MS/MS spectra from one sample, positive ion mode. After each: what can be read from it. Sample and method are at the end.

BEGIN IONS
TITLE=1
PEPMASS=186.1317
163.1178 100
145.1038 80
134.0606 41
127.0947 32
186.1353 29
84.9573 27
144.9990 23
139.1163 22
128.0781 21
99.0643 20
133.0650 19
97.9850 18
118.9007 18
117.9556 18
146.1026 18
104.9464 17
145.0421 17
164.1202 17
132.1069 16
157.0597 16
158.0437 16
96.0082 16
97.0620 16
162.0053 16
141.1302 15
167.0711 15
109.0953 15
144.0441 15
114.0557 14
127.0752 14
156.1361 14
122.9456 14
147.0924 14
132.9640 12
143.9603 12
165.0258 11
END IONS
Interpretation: Not annotated. tR 3.2 min.

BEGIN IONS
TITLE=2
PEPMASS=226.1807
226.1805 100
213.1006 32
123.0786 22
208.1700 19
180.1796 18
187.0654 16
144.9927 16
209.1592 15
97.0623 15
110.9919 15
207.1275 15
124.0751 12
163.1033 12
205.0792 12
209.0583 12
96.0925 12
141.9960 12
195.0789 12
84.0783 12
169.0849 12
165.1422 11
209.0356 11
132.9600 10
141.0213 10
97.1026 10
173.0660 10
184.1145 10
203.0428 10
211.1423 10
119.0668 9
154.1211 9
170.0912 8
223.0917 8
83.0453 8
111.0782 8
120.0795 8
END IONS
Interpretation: Ion formula probably C13H24NO2+. Some main peaks are unassigned, so the spectrum may be mixed. tR 3.2 min.

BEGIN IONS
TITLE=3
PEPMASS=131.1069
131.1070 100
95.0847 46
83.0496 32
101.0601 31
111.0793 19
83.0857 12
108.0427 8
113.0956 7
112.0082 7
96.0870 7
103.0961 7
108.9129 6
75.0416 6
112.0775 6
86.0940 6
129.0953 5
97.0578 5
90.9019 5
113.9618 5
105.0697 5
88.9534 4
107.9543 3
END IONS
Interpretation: C7H15O2+; most likely C7H14O2 as [M+H]+. No structure assigned. This scan alone may not settle the call. Confidence 0.71. tR 3.2 min.
Candidates for C7H14O2 [M+H]+, with the chance of each: 2-(2-hydroxypropan-2-yl)-1-methylcyclopropan-1-ol, CC(C)(O)C1CC1(C)O 0.06 | 1,2-dimethylcyclopentane-1,3-diol, CC1C(O)CCC1(C)O 0.04 | 1,3-dimethylcyclopentane-1,3-diol, CC1(O)CCC(C)(O)C1 0.04 | other 0.86
Assigned peaks: m/z 83.0496 C5H7O+ (loss of C2H8O) | m/z 83.0857 C6H11+ (loss of CH4O2) | m/z 95.0847 C7H11+ (loss of 2 H2O) | m/z 101.0601 C5H9O2+ (loss of C2H6) | m/z 113.0956 C7H13O+ (loss of H2O) | m/z 131.1070 C7H15O2+ precursor

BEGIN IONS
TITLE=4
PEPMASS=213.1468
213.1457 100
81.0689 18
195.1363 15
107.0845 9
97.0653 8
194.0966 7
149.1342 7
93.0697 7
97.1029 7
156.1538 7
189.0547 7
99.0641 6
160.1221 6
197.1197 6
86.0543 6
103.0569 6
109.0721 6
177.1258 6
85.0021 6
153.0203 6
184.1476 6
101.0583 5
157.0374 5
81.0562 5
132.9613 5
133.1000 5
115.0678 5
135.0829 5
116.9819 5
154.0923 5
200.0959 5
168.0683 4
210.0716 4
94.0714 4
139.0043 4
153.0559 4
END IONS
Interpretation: Precursor loses H2O to 195.1363, 2 H2O to 177.1258. Low-mass fragments fit 93.0697 C7H9+. tR 3.2 min.

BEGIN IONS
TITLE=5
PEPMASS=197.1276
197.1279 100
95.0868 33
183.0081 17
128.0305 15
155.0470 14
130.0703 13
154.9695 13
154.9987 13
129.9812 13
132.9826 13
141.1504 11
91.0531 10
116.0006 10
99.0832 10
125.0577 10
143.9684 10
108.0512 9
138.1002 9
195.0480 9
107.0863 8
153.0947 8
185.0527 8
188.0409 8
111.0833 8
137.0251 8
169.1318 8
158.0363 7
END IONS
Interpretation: Precursor loses CO to 169.1318. Low-mass fragments fit 107.0863 C8H11+. tR 3.2 min.

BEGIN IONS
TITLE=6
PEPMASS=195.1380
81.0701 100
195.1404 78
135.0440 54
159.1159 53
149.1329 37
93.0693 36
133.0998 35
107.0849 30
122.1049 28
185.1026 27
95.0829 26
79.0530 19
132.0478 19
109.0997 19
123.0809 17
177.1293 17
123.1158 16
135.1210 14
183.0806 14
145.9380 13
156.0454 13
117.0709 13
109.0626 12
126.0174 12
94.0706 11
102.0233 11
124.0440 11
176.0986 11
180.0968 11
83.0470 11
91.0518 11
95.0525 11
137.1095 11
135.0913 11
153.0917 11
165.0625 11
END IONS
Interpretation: Precursor loses 2 H2O to 159.1159, C3H6 to 153.0917, CH2O2 to 149.1329. Low-mass fragments fit 149.1329 C11H17+, 135.0913 C8H11N2+, 123.0809 C8H11O+, 93.0693 C7H9+, 81.0701 C6H9+. tR 3.3 min.

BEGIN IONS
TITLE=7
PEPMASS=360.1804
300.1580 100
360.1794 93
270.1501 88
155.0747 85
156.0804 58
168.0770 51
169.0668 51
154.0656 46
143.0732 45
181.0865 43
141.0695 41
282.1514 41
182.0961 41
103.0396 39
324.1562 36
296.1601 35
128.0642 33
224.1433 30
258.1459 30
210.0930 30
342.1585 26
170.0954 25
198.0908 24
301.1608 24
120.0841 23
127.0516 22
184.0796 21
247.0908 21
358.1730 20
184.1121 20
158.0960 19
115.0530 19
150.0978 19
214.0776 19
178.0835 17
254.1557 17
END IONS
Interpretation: Ion formula probably C20H26NO5+. tR 3.3 min.

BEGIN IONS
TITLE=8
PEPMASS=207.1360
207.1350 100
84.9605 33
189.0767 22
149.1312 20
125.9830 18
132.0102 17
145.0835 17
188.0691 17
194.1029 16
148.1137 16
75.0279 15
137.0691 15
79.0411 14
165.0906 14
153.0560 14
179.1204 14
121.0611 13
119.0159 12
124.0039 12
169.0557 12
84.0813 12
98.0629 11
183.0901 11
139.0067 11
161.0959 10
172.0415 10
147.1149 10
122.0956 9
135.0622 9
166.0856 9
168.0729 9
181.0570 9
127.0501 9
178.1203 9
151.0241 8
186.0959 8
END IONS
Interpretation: Precursor loses C2H4O2 to 147.1149. Low-mass fragments fit 84.0813 C5H10N+. Possible markers: 84.0813 (lysine or pipecolate immonium). tR 3.3 min.

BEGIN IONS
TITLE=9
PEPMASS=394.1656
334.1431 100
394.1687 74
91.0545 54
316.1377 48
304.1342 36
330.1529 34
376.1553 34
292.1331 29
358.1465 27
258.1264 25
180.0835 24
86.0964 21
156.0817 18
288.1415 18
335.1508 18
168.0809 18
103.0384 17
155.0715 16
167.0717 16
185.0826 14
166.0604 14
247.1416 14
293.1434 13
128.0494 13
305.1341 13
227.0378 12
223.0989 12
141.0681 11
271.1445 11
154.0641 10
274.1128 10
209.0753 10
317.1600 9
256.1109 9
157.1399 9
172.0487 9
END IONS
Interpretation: Precursor loses H2O to 376.1553, C2H4O2 to 334.1431. Low-mass fragments fit 156.0817 C11H10N+, 155.0715 C8H11O3+, 128.0494 C9H6N+, 103.0384 C4H7O3+, 91.0545 C7H7+, 86.0964 C5H12N+. Possible markers: 91.0545 (benzyl or tropylium), 86.0964 (leucine or isoleucine immonium). tR 3.3 min.

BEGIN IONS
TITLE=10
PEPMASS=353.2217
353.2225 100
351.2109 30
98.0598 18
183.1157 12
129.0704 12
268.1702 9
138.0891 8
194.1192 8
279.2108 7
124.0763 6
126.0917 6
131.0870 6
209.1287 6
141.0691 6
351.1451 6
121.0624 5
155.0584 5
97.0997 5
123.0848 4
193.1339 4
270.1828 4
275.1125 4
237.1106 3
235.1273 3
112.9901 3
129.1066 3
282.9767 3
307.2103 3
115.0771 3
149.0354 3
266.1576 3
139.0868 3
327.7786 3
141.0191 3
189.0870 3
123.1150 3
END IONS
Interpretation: Ion formula probably C22H29N2O2+. This scan alone may not settle the call. tR 3.3 min.

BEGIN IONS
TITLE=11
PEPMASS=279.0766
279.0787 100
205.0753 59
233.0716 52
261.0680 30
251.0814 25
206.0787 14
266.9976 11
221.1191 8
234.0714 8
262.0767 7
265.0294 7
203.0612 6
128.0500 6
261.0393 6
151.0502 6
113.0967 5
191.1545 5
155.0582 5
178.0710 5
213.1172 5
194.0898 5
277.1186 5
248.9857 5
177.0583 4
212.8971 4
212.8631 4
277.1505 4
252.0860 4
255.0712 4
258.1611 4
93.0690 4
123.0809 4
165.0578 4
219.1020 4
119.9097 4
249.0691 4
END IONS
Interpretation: C16H11N2O3+; most likely C16H10N2O3 as [M+H]+. No structure assigned. Confidence 0.82. tR 3.4 min.
Assigned peaks: m/z 128.0500 C9H6N+ | m/z 205.0753 C14H9N2+ (loss of C2H2O3) | m/z 233.0716 C15H9N2O+ (loss of CH2O2) | m/z 251.0814 C15H11N2O2+ (loss of CO) | m/z 261.0680 C16H9N2O2+ (loss of H2O) | m/z 279.0787 C16H11N2O3+ precursor

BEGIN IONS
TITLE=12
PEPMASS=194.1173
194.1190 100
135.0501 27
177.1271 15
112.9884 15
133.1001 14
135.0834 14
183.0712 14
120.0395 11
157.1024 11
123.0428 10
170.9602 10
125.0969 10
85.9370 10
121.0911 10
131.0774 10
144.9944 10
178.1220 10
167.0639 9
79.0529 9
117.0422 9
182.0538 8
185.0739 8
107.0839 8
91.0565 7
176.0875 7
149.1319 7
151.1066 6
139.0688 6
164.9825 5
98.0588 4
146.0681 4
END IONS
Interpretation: Ion formula probably C11H16NO2+. tR 3.4 min.

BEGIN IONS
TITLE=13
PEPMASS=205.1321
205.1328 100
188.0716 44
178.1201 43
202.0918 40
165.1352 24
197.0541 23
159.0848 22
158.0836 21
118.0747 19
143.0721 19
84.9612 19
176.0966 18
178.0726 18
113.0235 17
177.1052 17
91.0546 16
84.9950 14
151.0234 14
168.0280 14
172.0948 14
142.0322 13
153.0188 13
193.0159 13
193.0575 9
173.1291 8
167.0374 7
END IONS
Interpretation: Ion formula probably C10H18N2NaO+. This ion alone may not settle the call. Some main peaks are unassigned, so the spectrum may be mixed. tR 3.4 min.

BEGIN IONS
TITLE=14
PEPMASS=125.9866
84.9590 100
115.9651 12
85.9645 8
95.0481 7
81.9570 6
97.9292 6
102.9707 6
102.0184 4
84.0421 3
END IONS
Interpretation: Probably not a sample metabolite as such: calcium adduct ion, CaC3H4NO2+. Confidence 0.65. tR 3.4 min.

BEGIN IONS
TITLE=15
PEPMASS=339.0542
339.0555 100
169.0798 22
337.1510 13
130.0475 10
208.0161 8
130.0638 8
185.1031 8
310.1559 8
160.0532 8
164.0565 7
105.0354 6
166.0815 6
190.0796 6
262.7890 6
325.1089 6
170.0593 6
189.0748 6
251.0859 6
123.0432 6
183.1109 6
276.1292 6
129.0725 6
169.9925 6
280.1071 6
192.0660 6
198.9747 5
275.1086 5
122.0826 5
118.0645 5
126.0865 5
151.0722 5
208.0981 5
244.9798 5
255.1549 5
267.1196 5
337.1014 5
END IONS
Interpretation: No confident match or formula. tR 3.4 min.

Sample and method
Organism or sample type: Eggerthella lenta
Mass spectrometer: maXis
Preparation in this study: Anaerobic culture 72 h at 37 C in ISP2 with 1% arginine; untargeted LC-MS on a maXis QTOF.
Sample metadata: time: 72 h; strain: RC46F; medium: ISP2 with 1% arginine; setting: anaerobic, 37 C; method: maXis
Study: UCSF E lenta cultures of 30 isolates
MassIVE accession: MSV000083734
